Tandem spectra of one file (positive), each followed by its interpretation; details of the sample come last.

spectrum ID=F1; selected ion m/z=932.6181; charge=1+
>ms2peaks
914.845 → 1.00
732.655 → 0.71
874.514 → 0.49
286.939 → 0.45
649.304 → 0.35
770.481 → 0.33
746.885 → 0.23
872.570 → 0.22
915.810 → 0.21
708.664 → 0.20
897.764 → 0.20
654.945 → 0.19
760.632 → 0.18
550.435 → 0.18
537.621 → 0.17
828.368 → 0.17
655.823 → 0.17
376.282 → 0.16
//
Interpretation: Ion formula probably C49H91NO13P+. This scan alone may not settle the call. Some main peaks are unassigned, so the spectrum may be mixed. Eluted at 52.4 min.

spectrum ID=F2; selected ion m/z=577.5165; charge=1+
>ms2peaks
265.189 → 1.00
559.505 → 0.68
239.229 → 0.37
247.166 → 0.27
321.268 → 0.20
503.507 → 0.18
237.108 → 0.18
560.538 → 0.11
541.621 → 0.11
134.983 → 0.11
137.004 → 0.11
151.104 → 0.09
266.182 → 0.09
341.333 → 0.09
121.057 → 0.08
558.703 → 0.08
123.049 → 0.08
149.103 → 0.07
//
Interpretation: Ion formula C37H69O4+; adduct and structure open. This scan alone may not settle the call. Some main peaks are unassigned, so the spectrum may be mixed. Eluted at 51.7 min.

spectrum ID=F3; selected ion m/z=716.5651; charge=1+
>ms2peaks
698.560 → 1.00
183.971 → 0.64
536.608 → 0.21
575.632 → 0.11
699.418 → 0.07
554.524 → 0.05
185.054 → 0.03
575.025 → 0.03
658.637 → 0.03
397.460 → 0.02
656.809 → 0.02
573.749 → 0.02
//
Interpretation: Ion formula probably C40H78NO9+. This scan alone may not settle the call. Eluted at 51.0 min.

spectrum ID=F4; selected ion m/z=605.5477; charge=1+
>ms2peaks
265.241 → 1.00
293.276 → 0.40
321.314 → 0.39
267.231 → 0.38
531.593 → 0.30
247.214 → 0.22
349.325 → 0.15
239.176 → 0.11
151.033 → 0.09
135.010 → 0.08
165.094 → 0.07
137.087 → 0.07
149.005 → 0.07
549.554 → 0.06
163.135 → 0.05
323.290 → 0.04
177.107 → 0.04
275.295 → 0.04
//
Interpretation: Ion formula probably C39H73O4+. This scan alone may not settle the call. Some main peaks are unassigned, so the spectrum may be mixed. Eluted at 52.2 min.

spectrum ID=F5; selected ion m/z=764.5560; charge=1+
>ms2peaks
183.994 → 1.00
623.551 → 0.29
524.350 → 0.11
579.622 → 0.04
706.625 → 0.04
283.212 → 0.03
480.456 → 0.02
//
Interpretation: Ion formula probably C44H79NO7P+. This ion alone may not settle the call. (p = 0.58). Eluted at 52.3 min.
Assigned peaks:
623.551 C39H76O3P+
524.350 C29H51NO5P+

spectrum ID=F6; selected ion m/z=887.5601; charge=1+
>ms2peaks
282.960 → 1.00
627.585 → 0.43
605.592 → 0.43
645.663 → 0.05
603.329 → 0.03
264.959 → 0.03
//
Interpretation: Likely the lipid PI 36:1 (C45H85O13P, [M+Na]+). This scan alone may not settle the call. (p = 0.74). Eluted at 52.6 min.

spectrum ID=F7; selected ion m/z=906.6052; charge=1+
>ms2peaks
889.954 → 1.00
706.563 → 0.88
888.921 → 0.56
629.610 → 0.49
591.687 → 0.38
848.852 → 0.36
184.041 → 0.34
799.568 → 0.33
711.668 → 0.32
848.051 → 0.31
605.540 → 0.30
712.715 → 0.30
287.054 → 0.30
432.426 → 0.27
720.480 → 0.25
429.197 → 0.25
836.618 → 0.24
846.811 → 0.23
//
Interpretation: Ion formula probably C47H89NO13P+. This scan alone may not settle the call. Some main peaks are unassigned, so the spectrum may be mixed. Eluted at 51.1 min.

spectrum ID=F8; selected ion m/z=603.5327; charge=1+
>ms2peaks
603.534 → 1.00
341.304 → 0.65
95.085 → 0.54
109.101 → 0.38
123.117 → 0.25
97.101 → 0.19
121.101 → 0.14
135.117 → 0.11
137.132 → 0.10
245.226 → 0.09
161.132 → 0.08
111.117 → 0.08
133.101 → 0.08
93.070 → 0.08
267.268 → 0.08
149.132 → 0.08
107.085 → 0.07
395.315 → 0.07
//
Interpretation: C39H71O4+; most likely C39H72O5 as [M+H-H2O]+. No structure assigned. Class: Glycerolipids. (p = 0.89). Eluted at 50.8 min.
Assigned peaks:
603.534 C39H71O4+ (precursor)
395.315 C24H43O4+
341.304 C21H41O3+
267.268 C18H35O+
245.226 C18H29+
161.132 C12H17+
149.132 C11H17+
137.132 C10H17+
135.117 C10H15+
133.101 C10H13+
123.117 C9H15+
121.101 C9H13+
111.117 C8H15+
109.101 C8H13+
107.085 C8H11+
97.101 C7H13+
95.085 C7H11+
93.070 C7H9+

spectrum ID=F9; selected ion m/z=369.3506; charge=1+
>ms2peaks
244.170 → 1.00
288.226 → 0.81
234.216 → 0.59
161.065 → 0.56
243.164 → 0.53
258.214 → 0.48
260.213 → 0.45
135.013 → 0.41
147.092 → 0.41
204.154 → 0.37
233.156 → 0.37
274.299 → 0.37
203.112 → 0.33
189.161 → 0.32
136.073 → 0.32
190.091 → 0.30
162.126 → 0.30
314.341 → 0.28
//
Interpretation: Ion formula C27H45+; adduct and structure open. This scan alone may not settle the call. Some main peaks are unassigned, so the spectrum may be mixed. Eluted at 51.5 min.

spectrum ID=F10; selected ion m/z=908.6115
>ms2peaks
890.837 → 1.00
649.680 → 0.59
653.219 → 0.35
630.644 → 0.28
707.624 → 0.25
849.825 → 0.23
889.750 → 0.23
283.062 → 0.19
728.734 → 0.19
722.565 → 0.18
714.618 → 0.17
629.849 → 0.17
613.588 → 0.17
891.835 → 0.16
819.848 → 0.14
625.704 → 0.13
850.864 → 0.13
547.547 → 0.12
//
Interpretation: Ion formula probably C47H89NO13P+. What was isolated is the M+2 isotope of that ion. Eluted at 51.3 min.

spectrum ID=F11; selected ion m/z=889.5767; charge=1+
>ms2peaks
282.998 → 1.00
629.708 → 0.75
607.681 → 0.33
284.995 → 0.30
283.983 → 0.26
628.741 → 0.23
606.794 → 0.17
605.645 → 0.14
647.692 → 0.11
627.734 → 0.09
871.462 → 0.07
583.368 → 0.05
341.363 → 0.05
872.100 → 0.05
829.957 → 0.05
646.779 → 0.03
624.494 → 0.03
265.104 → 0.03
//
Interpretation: Ion formula probably C47H86O13P+. This ion alone may not settle the call. Some main peaks are unassigned, so the spectrum may be mixed. Eluted at 52.5 min.

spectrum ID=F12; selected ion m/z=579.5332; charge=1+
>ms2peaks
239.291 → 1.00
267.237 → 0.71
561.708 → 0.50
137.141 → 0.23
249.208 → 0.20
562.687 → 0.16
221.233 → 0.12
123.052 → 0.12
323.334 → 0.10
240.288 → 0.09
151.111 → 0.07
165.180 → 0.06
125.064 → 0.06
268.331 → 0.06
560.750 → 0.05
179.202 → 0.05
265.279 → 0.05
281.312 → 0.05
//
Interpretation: Ion formula C37H71O4+; adduct and structure open. This scan alone may not settle the call. Some main peaks are unassigned, so the spectrum may be mixed. Eluted at 52.1 min.

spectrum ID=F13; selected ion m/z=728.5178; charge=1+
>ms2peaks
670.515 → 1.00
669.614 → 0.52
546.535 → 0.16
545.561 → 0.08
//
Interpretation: C38H76NNaO8P+; most likely C38H76NO8P as [M+Na]+. No structure assigned. This scan alone may not settle the call. (p = 0.80). Eluted at 51.2 min.
Assigned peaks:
545.561 C36H74NaO+

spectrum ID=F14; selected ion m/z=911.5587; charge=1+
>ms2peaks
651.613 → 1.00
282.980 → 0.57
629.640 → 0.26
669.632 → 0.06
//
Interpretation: Ion formula C47H85NaO13P+; adduct and structure open. This scan alone may not settle the call. Eluted at 51.4 min.

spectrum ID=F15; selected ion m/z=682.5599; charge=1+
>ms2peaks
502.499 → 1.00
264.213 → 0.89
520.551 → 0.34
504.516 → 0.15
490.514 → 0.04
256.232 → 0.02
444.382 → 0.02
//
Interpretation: Reads as inorganic or metal-containing ion. This scan alone may not settle the call. (p = 0.78). Eluted at 52.2 min.

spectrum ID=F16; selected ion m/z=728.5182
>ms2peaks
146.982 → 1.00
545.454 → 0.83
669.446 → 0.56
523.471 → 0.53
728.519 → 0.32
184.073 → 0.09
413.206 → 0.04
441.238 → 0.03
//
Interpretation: C38H76NNaO8P+; most likely C38H76NO8P as [M+Na]+. No structure assigned. (p = 0.90). Eluted at 51.7 min.
Assigned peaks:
728.519 C38H76NNaO8P+ (precursor)
669.446 C35H67NaO8P+ (C3H9N lost)
523.471 C33H63O4+
146.982 C2H5NaO4P+

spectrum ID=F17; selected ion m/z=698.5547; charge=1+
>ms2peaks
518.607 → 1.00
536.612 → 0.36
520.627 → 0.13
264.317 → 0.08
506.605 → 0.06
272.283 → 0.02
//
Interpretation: Ion formula probably C40H76NO8+. This scan alone may not settle the call. Some main peaks are unassigned, so the spectrum may be mixed. Eluted at 50.9 min.

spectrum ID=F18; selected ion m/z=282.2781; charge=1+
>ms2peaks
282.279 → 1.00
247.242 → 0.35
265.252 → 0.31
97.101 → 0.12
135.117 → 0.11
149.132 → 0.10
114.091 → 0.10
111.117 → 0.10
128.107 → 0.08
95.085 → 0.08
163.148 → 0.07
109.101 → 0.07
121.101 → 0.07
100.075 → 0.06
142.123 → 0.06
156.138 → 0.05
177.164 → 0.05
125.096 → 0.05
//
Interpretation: Tentatively the lipid FA 18:1 amide (C18H35NO, [M+H]+). (p = 0.61). Eluted at 52.2 min.
Assigned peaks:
282.279 C18H36NO+ (precursor)
265.252 C18H33O+ (NH3 lost)
247.242 C18H31+ (H2O + NH3 lost)
156.138 C9H18NO+
149.132 C11H17+
142.123 C8H16NO+
135.117 C10H15+
128.107 C7H14NO+
125.096 C8H13O+
121.101 C9H13+
114.091 C6H12NO+
111.117 C8H15+
109.101 C8H13+
100.075 C5H10NO+
97.101 C7H13+
95.085 C7H11+

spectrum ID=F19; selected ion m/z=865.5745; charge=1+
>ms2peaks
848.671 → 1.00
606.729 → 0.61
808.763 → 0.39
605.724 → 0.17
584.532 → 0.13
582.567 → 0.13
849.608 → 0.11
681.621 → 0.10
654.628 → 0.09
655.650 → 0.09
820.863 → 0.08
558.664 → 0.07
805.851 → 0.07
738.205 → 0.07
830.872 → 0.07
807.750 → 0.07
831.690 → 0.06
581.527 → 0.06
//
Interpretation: Ion formula probably C45H86O13P+. This ion alone may not settle the call. Some main peaks are unassigned, so the spectrum may be mixed. Eluted at 52.4 min.

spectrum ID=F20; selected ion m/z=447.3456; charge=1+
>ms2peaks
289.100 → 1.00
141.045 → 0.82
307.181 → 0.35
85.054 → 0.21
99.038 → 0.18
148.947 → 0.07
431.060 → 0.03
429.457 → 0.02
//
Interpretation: Ion formula probably C28H47O4+. This scan alone may not settle the call. Some main peaks are unassigned, so the spectrum may be mixed. Eluted at 52.8 min.

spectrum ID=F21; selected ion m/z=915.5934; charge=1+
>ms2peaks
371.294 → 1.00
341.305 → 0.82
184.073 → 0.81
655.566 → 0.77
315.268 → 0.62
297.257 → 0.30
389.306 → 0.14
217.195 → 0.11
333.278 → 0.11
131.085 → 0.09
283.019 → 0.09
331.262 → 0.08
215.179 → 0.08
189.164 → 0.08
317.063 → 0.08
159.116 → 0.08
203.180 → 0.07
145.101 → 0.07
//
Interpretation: By mass alone: 159.116 C12H15+, 145.101 C11H13+, 131.085 C10H11+. Eluted at 52.5 min.

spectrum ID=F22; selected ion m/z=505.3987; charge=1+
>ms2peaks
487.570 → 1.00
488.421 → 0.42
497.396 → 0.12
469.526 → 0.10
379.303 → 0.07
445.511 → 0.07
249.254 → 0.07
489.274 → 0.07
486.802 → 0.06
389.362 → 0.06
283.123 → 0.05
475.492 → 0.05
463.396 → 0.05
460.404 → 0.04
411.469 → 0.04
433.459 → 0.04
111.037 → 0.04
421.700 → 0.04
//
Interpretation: Ion formula C30H53N2O4+; adduct and structure open. This scan alone may not settle the call. Some main peaks are unassigned, so the spectrum may be mixed. Eluted at 51.2 min.

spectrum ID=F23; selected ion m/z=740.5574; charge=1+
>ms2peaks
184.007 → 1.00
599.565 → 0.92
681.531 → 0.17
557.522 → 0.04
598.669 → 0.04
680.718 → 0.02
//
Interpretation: Tentatively the lipid PC 34:2 (C42H80NO8P, [M+H-H2O]+). (p = 0.57). Eluted at 51.5 min.
Assigned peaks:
599.565 C40H73NO2+•

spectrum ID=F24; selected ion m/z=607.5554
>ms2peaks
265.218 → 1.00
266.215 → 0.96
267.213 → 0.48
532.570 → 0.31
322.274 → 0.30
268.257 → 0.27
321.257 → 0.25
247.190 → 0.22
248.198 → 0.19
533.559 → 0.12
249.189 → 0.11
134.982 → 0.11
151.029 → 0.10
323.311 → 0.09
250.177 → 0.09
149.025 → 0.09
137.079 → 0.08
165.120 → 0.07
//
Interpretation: Ion formula probably C39H73O4+. What was isolated is the M+2 isotope of that ion. Eluted at 52.4 min.

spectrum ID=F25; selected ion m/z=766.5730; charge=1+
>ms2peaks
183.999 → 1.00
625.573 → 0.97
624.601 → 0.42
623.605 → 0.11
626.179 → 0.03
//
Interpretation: Ion formula probably C44H81NO7P+. Eluted at 52.8 min.

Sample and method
Source: Homo sapiens
Mass spectrometer: LTQ Orbitrap Velos
Preparation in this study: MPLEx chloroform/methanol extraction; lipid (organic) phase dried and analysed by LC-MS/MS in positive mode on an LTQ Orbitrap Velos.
Material: Calu-3 2B4 cells
Treatment: MERS-CoV delta16 mutant infection
Method: lipidomics, positive mode
Time: 7 hours
Project: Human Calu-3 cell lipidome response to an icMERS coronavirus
